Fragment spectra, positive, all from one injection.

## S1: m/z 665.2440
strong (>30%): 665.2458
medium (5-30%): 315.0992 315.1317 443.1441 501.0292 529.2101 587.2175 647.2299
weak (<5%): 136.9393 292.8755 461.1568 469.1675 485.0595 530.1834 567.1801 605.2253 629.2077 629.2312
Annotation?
Precursor loses C2H4O2 to 605.2253. Candidate ion formulas, none certain: C33H37N4O11+ 0.20. Eluted at 0.4 min.

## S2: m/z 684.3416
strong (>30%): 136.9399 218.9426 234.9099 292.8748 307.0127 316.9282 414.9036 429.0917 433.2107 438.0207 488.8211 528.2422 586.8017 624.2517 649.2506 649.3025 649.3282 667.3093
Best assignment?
Ion formula C30H54NO16+; adduct and structure open. A better scan would help confirm this. Eluted at 0.4 min.

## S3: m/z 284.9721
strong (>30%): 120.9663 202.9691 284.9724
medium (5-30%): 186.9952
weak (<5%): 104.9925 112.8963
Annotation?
Likely inorganic or metal-containing ion. Estimated probability 0.80. Eluted at 0.4 min.

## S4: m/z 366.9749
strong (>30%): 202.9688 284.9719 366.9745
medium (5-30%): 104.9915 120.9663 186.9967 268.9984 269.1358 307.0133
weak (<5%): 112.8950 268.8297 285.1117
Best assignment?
Likely inorganic or metal-containing ion. Estimated probability 0.80. Eluted at 0.4 min.

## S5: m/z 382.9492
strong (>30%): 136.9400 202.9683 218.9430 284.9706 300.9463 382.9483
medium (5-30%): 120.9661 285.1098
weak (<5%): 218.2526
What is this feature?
Likely inorganic or metal-containing ion. Estimated probability 0.80. Eluted at 0.4 min.

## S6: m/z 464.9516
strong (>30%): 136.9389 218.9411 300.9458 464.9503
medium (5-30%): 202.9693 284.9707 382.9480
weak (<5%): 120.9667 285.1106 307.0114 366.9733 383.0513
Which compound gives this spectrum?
Likely inorganic or metal-containing ion. Estimated probability 0.80. Eluted at 0.4 min.

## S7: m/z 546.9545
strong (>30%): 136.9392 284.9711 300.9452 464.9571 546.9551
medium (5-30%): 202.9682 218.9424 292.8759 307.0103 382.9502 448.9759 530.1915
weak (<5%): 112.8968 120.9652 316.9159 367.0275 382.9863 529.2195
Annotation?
Likely inorganic or metal-containing ion. Estimated probability 0.80. Eluted at 0.4 min.

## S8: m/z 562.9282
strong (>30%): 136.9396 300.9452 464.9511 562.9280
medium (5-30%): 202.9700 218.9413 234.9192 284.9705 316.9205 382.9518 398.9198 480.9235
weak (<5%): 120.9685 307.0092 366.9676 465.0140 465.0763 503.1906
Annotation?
Likely inorganic or metal-containing ion. Estimated probability 0.80. Eluted at 0.4 min.

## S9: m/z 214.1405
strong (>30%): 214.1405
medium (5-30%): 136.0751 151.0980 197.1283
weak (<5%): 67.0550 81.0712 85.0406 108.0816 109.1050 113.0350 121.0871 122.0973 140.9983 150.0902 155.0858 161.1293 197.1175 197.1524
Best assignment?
Ion formula C9H21NNaO3+; adduct and structure open. Another ion of the same compound would help confirm this. Eluted at 0.4 min.

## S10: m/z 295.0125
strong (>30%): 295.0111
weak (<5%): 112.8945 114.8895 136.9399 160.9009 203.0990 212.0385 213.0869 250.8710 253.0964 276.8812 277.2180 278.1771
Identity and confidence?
Likely inorganic or metal-containing ion. A better scan would help confirm this. Estimated probability 0.78. Eluted at 0.4 min.

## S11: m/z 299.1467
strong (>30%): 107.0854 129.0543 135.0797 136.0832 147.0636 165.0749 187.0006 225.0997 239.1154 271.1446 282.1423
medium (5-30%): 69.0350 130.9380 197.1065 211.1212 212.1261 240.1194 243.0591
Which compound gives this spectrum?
By mass alone: 107.0854 C8H11+. Eluted at 0.4 min.

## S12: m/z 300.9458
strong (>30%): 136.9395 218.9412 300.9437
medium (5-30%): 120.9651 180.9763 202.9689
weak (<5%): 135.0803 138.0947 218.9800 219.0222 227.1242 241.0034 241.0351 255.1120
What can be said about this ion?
Likely inorganic or metal-containing ion. Estimated probability 0.80. Eluted at 0.4 min.

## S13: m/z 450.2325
strong (>30%): 433.2054 [C20H33O10+ loss of NH3] 450.2310 [C20H36NO10+ precursor]
medium (5-30%): 155.0692 [C8H11O3+] 217.1069 [C10H17O5+] 389.1781 [C18H29O9+ loss of C2H7NO]
weak (<5%): 173.0790 414.2972 432.3067
Best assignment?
[M+NH4]+ of C20H32O10, probably 1,4,7,14,17,20-hexaoxacyclohexacosane-8,13,21,26-tetrone, O=C1CCCCC(=O)OCCOCCOC(=O)CCCCC(=O)OCCOCCO1. Class: Carboxylic acids and derivatives. Estimated probability 0.74. Eluted at 0.5 min.
Possible structures for C20H32O10 [M+NH4]+ (probability): 1,4,7,14,17,20-hexaoxacyclohexacosane-8,13,21,26-tetrone, O=C1CCCCC(=O)OCCOCCOC(=O)CCCCC(=O)OCCOCCO1, p=74%; other, p=26%

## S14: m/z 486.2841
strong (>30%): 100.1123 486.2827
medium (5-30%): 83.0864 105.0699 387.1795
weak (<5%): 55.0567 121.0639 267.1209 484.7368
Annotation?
Candidate ion formulas, none certain: C28H40NO6+ 0.64; C21H45NO9P+ 0.15. If C28H40NO6+: peaks explained: 387.1795 C22H27O6+, 105.0699 C8H9+, 100.1123 C6H14N+, 83.0864 C6H11+. Eluted at 0.5 min.

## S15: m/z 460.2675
strong (>30%): 119.0858 [C9H11+] 415.2105 [C24H31O6+ loss of C2H7N] 460.2694 [C26H38NO6+ precursor]
medium (5-30%): 135.0804 [C9H11O+] 281.1373 [C15H21O5+ loss of C11H17NO]
weak (<5%): 74.0983 107.0870 133.0657 295.1166 397.1985
Which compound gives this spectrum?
Ion formula probably C26H38NO6+. Estimated probability 0.59. Eluted at 0.5 min.

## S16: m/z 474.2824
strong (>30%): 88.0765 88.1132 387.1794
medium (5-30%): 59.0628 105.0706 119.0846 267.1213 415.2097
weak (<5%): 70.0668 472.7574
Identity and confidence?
Precursor loses C3H9N to 415.2097. By mass alone: 105.0706 C8H9+, 88.1132 C5H14N+, 88.0765 C4H10NO+. Candidate ion formulas, none certain: C27H40NO6+ 0.19. Eluted at 0.5 min.

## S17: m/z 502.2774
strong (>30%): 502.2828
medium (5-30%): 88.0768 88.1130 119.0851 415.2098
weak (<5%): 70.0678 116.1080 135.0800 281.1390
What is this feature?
By mass alone: 119.0851 C9H11+, 88.1130 C5H14N+, 88.0768 C4H10NO+. Candidate ion formulas, none certain: C28H40NO7+ 0.23. Eluted at 0.5 min.

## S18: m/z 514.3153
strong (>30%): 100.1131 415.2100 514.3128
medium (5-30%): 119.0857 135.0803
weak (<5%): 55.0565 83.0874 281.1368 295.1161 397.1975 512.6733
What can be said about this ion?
Candidate ion formulas, none certain: C30H44NO6+ 0.63. If C30H44NO6+: peaks explained: 415.2100 C24H31O6+, 281.1368 C15H21O5+, 135.0803 C9H11O+, 119.0857 C9H11+, 100.1131 C6H14N+. Eluted at 0.5 min.

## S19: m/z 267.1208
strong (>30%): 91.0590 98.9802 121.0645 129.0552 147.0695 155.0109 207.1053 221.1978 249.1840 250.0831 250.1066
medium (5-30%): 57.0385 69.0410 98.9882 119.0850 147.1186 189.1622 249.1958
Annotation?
Precursor loses C6H10O4 to 121.0645. By mass alone: 129.0552 C6H9O3+, 119.0850 C9H11+. Eluted at 0.5 min.

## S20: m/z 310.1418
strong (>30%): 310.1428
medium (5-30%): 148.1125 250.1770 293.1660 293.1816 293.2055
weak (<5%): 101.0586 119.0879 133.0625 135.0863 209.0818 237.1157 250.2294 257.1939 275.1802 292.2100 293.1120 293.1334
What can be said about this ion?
Ion formula probably C17H19F3NO+. Eluted at 0.5 min.

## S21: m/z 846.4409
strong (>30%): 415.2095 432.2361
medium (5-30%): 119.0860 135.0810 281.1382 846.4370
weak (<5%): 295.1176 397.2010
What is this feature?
By mass alone: 135.0810 C9H11O+, 119.0860 C9H11+. Eluted at 0.5 min.

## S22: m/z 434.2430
strong (>30%): 119.0872 417.2177 [C26H29N2O3+ loss of NH3]
medium (5-30%): 120.0905 121.0936 135.0820 136.0852 137.0874 282.1430 283.1446 [C17H19N2O2+ loss of C9H13NO] 416.2142 434.2450 [C26H32N3O3+ precursor]
weak (<5%): 107.0871 108.0901 281.1386 399.2073
What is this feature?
Ion formula probably C26H32N3O3+. A better scan would help confirm this. Estimated probability 0.76. Eluted at 0.6 min.

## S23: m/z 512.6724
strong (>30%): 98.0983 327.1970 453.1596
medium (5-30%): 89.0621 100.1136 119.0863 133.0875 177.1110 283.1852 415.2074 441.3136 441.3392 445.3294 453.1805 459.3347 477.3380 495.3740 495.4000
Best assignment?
By mass alone: 119.0863 C9H11+. Eluted at 0.6 min.

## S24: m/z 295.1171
strong (>30%): 133.0659 [C9H9O+ loss of C6H10O5] 277.2166 295.1189 [C15H19O6+ precursor]
medium (5-30%): 97.0300 105.0678 127.0389 [C6H7O3+ loss of C9H12O3] 149.0237 [C8H5O3+ loss of C7H14O3] 149.1319 [C11H17+ loss of C4H2O6] 151.0763 [C9H11O2+ loss of C6H8O4] 193.1533 212.1411 249.2204 259.2037 277.1075 [C15H17O5+ loss of H2O] 277.1481
weak (<5%): 77.0398 95.0868 147.0765
Identity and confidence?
Likely formula C15H18O6 ([M+H]+, ion C15H19O6+). A better scan would help confirm this. Estimated probability 0.70. Eluted at 0.6 min.

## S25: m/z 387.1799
strong (>30%): 105.0710 [C8H9+] 387.1799 [C22H27O6+ precursor]
medium (5-30%): 121.0658 [C8H9O+] 175.0144 331.1297
weak (<5%): 77.0422 79.0547 93.0721 119.0491 129.0527 133.0665 147.0665 267.1235 [C14H19O5+ loss of C8H8O] 275.0611 281.1023 [C14H17O6+ loss of C8H10] 288.1522 369.2096
Which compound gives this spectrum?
Tentatively Cc1ccc(C2OC3COC(c4ccc(C)cc4)OC3C(C(O)CO)O2)cc1 (C22H26O6, [M+H]+). Estimated probability 0.51. Eluted at 0.6 min.
Possible structures for C22H26O6 [M+H]+ (probability): Cc1ccc(C2OC3COC(c4ccc(C)cc4)OC3C(C(O)CO)O2)cc1, p=51%; Cc1ccc(C2OCC(C(O)C(O)C3COC(c4ccc(C)cc4)O3)O2)cc1, p=5%; other, p=44%

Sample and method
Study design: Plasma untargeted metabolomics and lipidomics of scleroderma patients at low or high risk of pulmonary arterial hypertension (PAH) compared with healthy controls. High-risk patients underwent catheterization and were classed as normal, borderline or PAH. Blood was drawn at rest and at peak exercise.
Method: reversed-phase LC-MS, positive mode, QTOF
Run type: pooled QC
Title: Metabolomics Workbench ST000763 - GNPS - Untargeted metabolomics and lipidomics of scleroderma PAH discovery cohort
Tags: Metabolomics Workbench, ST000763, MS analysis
